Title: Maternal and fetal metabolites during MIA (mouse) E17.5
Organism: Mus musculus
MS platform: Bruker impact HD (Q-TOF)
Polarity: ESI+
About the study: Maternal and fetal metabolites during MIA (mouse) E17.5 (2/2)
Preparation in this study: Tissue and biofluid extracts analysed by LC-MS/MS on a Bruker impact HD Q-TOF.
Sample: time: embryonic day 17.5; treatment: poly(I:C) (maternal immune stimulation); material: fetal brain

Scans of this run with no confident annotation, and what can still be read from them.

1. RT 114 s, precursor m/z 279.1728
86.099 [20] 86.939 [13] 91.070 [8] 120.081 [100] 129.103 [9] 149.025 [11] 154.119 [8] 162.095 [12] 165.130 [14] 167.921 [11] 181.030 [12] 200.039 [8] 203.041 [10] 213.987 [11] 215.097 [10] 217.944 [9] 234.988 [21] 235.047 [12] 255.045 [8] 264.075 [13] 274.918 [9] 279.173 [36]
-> C15H23N2O3+; most likely C15H22N2O3 as [M+H]+. No structure assigned.

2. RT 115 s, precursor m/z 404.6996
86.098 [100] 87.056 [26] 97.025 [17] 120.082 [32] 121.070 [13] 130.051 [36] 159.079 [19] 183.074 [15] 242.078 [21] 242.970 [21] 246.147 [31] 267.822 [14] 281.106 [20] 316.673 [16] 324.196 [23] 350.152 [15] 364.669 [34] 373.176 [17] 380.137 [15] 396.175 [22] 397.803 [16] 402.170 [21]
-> Fragments with one fitting formula: 87.056 C3H7N2O+, 86.098 C5H12N+. Commonly read as 86.098 (leucine or isoleucine immonium), though other structures fit.

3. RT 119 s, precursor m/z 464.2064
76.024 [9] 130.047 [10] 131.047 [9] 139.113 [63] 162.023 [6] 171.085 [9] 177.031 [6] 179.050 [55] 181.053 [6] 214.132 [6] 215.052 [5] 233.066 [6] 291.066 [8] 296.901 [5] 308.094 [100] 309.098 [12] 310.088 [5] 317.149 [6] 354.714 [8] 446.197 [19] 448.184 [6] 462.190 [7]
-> [M+H]+ of C19H33N3O8S; probably 4-hydroxynonenal glutathione, CCCCCC(O)C(CC=O)SCC(NC(=O)CCC(N)C(=O)O)C(=O)NCC(=O)O or a near isomer. Likely class: Carboxylic acids and derivatives.
Chance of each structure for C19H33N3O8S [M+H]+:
- 0.30 GSHNA, CCCCCC1OC(O)CC1SCC(NC(=O)CCC(N)C(=O)O)C(=O)NCC(=O)O
- 0.24 4-hydroxynonenal glutathione, CCCCCC(O)C(CC=O)SCC(NC(=O)CCC(N)C(=O)O)C(=O)NCC(=O)O
- 0.46 other
Peak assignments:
- m/z 76.024 C2H6NS+
- m/z 131.047 C4H7N2O3+
- m/z 139.113 C9H15O+
- m/z 162.023 C5H8NO3S+
- m/z 171.085 C9H15OS+
- m/z 177.031 C8H5N2O3+
- m/z 291.066 C10H15N2O6S+ (loss of C9H19NO2)
- m/z 308.094 C10H18N3O6S+ (loss of C9H16O2)
- m/z 317.149 C17H21N2O4+ (loss of C2H13NO4S)
- m/z 446.197 C19H32N3O7S+ (loss of H2O)

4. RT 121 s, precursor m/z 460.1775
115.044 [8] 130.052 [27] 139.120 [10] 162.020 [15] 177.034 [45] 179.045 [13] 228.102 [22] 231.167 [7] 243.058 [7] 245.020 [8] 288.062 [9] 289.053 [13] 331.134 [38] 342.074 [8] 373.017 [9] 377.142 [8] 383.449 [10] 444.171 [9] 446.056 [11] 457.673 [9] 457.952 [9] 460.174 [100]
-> Precursor loses C5H7NO3 to 331.134.

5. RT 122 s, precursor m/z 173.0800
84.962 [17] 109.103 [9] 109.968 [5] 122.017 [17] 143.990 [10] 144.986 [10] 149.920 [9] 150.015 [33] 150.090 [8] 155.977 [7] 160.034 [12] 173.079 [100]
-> Ion formula probably C8H13O4+. May be an in-source fragment.

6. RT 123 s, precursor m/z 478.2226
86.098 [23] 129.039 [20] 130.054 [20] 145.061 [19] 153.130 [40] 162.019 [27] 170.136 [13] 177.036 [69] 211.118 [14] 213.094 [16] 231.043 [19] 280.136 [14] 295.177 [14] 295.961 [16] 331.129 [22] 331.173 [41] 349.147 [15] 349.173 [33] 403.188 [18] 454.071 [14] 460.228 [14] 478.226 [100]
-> Precursor loses C2H5NO2 to 403.188. Fragments with one fitting formula: 86.098 C5H12N+. Commonly read as 86.098 (leucine or isoleucine immonium), though other structures fit.

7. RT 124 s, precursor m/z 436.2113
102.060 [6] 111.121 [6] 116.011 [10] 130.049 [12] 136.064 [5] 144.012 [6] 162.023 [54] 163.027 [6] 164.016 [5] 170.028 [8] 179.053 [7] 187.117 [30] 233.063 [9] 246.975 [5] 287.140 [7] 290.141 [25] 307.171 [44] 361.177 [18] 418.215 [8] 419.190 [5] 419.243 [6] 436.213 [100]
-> Tentatively Glutamyl-S-(C8H17O)-cysteinylglycine, CCCCCCCC(O)SCC(NC(=O)CCC(N)C(=O)O)C(=O)NCC(=O)O or a related isomer (C18H33N3O7S, [M+H]+). Likely class: Carboxylic acids and derivatives.
Chance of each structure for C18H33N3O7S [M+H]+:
- 0.15 Glutamyl-S-(C8H17O)-cysteinylglycine, CCCCCCCC(O)SCC(NC(=O)CCC(N)C(=O)O)C(=O)NCC(=O)O
- 0.06 NC(CCC(=O)NC(CSCCCCCCCCO)C(=O)NCC(=O)O)C(=O)O (in silico)
- 0.04 CCC(O)CCCCCSCC(NC(=O)CCC(N)C(=O)O)C(=O)NCC(=O)O (in silico)
- 0.03 CCCCCCC(O)CSCC(NC(=O)CCC(N)C(=O)O)C(=O)NCC(=O)O (in silico)
- 0.72 other
Peak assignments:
- m/z 130.049 C5H8NO3+
- m/z 144.012 C5H6NO2S+
- m/z 162.023 C5H8NO3S+
- m/z 164.016 C8H6NOS+
- m/z 179.053 C10H11OS+
- m/z 187.117 C10H19OS+
- m/z 307.171 C13H27N2O4S+ (loss of C5H7NO3)
- m/z 361.177 C16H29N2O5S+ (loss of C2H5NO2)
- m/z 419.190 C18H31N2O7S+ (loss of NH3)
- m/z 436.213 precursor

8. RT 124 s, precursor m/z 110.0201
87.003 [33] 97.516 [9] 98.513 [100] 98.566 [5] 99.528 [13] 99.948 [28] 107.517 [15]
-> Likely magnesium adduct ion: MgC2H7O2Na+. A better scan would help confirm this.

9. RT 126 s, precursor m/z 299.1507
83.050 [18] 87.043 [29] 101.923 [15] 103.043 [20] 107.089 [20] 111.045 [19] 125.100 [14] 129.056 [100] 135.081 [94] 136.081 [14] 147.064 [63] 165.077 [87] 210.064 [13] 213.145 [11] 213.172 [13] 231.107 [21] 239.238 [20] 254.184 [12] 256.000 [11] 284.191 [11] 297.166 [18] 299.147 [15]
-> C15H23O6+; most likely C15H22O6 as [M+H]+. No structure assigned. A better scan would help confirm this.
Chance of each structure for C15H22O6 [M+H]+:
- 0.16 Cc1ccc(C2OCC(O)C(C(O)C(O)CO)O2)cc1C
- 0.08 Cc1ccc(C2OC(CO)C(O)C(C(O)CO)O2)cc1C
- 0.05 Cc1ccc(C2OCC(O)C(C(O)C(O)CO)O2)c(C)c1
- 0.71 other
Peak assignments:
- m/z 83.050 C5H7O+
- m/z 87.043 C4H7O2+
- m/z 111.045 C6H7O2+ (loss of C9H16O4)
- m/z 129.056 C6H9O3+ (loss of C9H14O3)
- m/z 135.081 C9H11O+ (loss of C6H12O5)
- m/z 147.064 C6H11O4+ (loss of C9H12O2)
- m/z 165.077 C6H13O5+ (loss of C9H10O)
- m/z 299.147 precursor

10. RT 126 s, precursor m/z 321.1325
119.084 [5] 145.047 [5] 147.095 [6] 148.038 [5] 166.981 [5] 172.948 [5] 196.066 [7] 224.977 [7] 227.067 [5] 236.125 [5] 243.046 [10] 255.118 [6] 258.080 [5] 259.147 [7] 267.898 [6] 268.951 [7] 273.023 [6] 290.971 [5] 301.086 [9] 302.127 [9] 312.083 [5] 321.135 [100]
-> The ion is C15H22NaO6+. Another ion of the same compound would help confirm this.

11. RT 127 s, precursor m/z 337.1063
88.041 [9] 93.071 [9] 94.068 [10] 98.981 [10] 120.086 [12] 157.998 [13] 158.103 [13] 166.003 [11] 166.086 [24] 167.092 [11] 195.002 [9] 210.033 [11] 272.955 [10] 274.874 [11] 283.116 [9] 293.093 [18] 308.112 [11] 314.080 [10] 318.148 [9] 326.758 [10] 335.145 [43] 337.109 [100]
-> Fragments with one fitting formula: 93.071 C7H9+, 88.041 C3H6NO2+.

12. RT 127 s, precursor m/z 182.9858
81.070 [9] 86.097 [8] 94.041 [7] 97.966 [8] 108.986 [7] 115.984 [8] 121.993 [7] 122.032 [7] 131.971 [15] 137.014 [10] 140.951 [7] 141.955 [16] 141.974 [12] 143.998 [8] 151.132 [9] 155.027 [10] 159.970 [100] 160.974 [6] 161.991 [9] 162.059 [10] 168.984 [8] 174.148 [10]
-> Likely inorganic or metal-containing ion. A better scan would help confirm this.

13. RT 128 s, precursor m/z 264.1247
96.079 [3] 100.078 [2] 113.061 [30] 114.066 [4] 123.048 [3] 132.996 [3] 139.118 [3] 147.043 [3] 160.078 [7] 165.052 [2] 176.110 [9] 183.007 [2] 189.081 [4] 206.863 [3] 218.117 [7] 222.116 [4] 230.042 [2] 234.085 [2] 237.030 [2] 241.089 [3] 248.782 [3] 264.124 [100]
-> Ion formula probably C14H18NO4+.
Peak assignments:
- m/z 100.078 C5H10NO+ (loss of C9H8O3)
- m/z 113.061 C6H9O2+ (loss of C8H9NO2)
- m/z 147.043 C9H7O2+ (loss of C5H11NO2)
- m/z 160.078 C10H10NO+ (loss of C4H8O3)
- m/z 218.117 C13H16NO2+ (loss of CH2O2)
- m/z 222.116 C12H16NO3+ (loss of C2H2O)
- m/z 264.124 precursor

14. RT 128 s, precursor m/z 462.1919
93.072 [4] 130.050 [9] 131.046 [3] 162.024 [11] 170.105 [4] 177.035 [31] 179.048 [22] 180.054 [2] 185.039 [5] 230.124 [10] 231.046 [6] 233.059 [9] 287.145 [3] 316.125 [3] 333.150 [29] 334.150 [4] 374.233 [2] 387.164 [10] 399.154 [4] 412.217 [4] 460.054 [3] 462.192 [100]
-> C19H32N3O8S+; most likely C19H31N3O8S as [M+H]+. No structure assigned. Likely class: Carboxylic acids and derivatives. A better scan would help confirm this.
Peak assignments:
- m/z 93.072 C7H9+
- m/z 130.050 C5H8NO3+
- m/z 131.046 C4H7N2O3+
- m/z 162.024 C5H8NO3S+
- m/z 230.124 C11H20NO2S+
- m/z 333.150 C14H25N2O5S+ (loss of C5H7NO3)
- m/z 374.233 C17H32N3O6+ (loss of C2O2S)
- m/z 462.192 precursor

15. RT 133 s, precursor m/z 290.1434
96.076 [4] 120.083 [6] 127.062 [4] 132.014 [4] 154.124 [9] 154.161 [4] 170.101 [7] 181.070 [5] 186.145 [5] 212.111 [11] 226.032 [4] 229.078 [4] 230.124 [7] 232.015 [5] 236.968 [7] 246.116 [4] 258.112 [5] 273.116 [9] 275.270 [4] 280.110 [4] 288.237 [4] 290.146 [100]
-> C13H24NO4S+; most likely C13H23NO4S as [M+H]+. No structure assigned. A better scan would help confirm this.
Chance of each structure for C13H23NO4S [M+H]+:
- 0.15 COC(=O)CCCCCCCC1NC(C(=O)O)CS1 (in silico)
- 0.85 other
Peak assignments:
- m/z 120.083 C5H14NS+ (loss of C8H10O4)
- m/z 132.014 C4H6NO2S+ (loss of C9H18O2)
- m/z 154.124 C9H16NO+ (loss of C4H8O3S)
- m/z 154.161 C10H20N+ (loss of C3H4O4S)
- m/z 170.101 C9H16NS+ (loss of C4H8O4)
- m/z 181.070 C10H13OS+ (loss of C3H11NO3)
- m/z 212.111 C11H18NOS+ (loss of C2H6O3)
- m/z 230.124 C11H20NO2S+ (loss of C2H4O2)
- m/z 246.116 C11H20NO3S+ (loss of C2H4O)
- m/z 273.116 C13H21O4S+ (loss of NH3)
- m/z 290.146 precursor
